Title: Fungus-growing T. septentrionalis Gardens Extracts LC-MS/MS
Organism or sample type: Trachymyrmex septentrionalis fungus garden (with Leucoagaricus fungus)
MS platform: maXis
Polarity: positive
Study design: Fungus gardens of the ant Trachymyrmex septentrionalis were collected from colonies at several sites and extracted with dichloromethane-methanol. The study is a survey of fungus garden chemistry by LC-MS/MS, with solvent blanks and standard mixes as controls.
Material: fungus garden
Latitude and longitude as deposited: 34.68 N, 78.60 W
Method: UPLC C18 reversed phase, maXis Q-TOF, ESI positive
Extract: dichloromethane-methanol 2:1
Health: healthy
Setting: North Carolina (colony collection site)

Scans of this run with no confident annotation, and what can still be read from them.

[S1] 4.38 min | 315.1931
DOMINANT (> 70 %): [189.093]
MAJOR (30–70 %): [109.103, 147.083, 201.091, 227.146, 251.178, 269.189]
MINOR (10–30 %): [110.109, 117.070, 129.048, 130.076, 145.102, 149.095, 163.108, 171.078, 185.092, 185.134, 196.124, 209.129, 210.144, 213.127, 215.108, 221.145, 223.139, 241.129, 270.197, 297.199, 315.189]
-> Composition C20H27O3+; not identified further. A better scan would help confirm this. Much of the strong signal is not assigned to this ion.

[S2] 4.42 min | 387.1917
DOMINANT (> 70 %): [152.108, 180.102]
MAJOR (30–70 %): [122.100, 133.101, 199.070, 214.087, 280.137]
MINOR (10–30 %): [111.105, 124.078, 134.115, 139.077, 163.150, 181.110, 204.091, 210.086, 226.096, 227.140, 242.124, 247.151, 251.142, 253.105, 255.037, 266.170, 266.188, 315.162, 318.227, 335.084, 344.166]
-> C21H27N2O5+; most likely C21H26N2O5 as [M+H]+. No structure assigned. Estimated probability 0.81.
Peaks: m/z 315.162 C19H23O4+ loss of C2H4N2O; m/z 251.142 C18H19O+; m/z 242.124 C11H18N2O4+•; m/z 227.140 C11H19N2O3+; m/z 226.096 C10H14N2O4+•; m/z 214.087 C13H12NO2+; m/z 204.091 C11H12N2O2+•; m/z 199.070 C8H11N2O4+; m/z 181.110 C10H15NO2+•; m/z 180.102 C10H14NO2+; m/z 152.108 C9H14NO+; m/z 133.101 C10H13+

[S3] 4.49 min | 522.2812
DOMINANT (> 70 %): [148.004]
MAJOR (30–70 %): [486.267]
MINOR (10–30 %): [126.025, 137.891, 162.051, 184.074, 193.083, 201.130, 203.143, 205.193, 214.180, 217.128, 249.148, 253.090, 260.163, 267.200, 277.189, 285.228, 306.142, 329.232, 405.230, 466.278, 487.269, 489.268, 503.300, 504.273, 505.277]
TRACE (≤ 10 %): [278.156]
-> A weak lead: LPS 18:2, C24H44NO9P, [M+H]+. This spectrum alone may not be enough to confirm it. Estimated probability 0.55.
Peaks: m/z 505.277 C24H44NO8P+•; m/z 504.273 C24H43NO8P+ loss of H2O; m/z 405.230 C23H33O6+; m/z 329.232 C18H33O5+; m/z 278.156 C19H20NO+; m/z 267.200 C19H25N+•; m/z 260.163 C16H22NO2+; m/z 249.148 C15H21O3+; m/z 214.180 C12H24NO2+; m/z 203.143 C14H19O+; m/z 184.074 C5H15NO4P+
